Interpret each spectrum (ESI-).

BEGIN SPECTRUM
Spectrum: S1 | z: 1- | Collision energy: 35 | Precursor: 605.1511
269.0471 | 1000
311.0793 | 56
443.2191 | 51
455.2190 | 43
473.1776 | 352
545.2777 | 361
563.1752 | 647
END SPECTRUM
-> Best ion formula, uncertain: C28H29O15-. Retention 82.5 min.

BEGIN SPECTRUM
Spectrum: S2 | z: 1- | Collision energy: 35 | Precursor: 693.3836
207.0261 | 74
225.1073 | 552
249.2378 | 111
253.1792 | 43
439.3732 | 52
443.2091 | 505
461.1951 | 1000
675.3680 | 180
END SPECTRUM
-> Best ion formula, uncertain: C37H57O12-. A better scan would help confirm this. Much of the strong signal is not assigned to this ion. Retention 82.8 min.

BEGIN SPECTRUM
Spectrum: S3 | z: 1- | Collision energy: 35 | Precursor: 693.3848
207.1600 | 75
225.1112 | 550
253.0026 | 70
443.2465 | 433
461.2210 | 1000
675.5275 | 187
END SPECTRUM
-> Best ion formula, uncertain: C37H57O12-. A better scan would help confirm this. Retention 82.7 min.

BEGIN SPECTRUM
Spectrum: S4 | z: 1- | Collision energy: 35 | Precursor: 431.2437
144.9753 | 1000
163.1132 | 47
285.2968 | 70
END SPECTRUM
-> Best ion formula, uncertain: C25H35O6-. A better scan would help confirm this. Much of the strong signal is not assigned to this ion. Retention 83.2 min.

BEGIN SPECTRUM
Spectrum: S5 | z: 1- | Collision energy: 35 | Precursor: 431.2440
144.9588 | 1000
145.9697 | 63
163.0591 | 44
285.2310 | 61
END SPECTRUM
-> Best ion formula, uncertain: C25H35O6-. A better scan would help confirm this. Much of the strong signal is not assigned to this ion. Retention 83.4 min.

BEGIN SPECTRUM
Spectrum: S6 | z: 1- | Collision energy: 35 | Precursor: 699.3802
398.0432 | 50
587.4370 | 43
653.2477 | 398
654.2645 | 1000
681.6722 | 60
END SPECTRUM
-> Best ion formula, uncertain: C32H59O16-. Much of the strong signal is not assigned to this ion. Retention 81.4 min.

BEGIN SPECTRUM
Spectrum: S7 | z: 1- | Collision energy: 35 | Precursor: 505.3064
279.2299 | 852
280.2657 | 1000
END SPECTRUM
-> Candidate ion formulas, none certain: C23H45N4O6S-, score 0.35. Retention 82.1 min.

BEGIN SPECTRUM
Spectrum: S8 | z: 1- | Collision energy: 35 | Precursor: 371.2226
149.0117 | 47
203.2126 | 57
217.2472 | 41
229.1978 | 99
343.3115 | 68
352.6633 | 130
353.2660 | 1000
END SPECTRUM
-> Best ion formula, uncertain: C23H31O4-. A better scan would help confirm this. Much of the strong signal is not assigned to this ion. Retention 83.2 min.

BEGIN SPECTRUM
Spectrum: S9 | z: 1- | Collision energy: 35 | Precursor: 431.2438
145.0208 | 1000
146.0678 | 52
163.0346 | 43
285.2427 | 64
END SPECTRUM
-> Best ion formula, uncertain: C25H35O6-. A better scan would help confirm this. Much of the strong signal is not assigned to this ion. Retention 83.3 min.

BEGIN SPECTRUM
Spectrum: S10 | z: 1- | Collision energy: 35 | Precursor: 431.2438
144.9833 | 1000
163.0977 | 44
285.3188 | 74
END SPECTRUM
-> Best ion formula, uncertain: C25H35O6-. A better scan would help confirm this. Much of the strong signal is not assigned to this ion. Retention 83.3 min.

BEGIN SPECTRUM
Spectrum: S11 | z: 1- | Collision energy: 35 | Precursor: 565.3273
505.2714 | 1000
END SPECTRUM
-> Candidate ion formulas, none certain: C25H49N4O8S-, score 0.65; C33H45N2O6-, score 0.34. Retention 81.6 min.

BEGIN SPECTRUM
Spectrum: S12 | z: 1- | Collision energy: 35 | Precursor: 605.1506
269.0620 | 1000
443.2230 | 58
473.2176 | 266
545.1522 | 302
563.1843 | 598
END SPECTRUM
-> The ion is C28H29O15-. Retention 83.0 min.

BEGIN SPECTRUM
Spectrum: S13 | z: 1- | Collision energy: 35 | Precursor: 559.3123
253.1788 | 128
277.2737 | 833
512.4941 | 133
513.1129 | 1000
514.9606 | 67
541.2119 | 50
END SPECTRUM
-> Best ion formula, uncertain: C28H47O11-. A better scan would help confirm this. Much of the strong signal is not assigned to this ion. Retention 81.5 min.

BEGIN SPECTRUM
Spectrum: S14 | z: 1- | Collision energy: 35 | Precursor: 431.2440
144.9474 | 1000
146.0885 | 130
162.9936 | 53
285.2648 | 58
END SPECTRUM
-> Best ion formula, uncertain: C25H35O6-. A better scan would help confirm this. Much of the strong signal is not assigned to this ion. Retention 83.5 min.

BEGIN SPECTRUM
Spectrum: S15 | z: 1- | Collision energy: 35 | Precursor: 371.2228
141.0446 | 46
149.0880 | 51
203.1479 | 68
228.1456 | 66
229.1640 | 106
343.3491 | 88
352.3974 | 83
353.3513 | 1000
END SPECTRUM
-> Best ion formula, uncertain: C23H31O4-. A better scan would help confirm this. Much of the strong signal is not assigned to this ion. Retention 83.4 min.

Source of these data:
Listed for the study as a whole: Petroselinum crispum, blank sample
Mass spectrometer: LTQ-FT (Thermo Fisher Scientific)
Run details: cultivar: Paramount; treatment: greenhouse grown, 15N labeled; tissue: shoot; organism: Petroselinum crispum
Dataset: LC-MS analysis of parsley
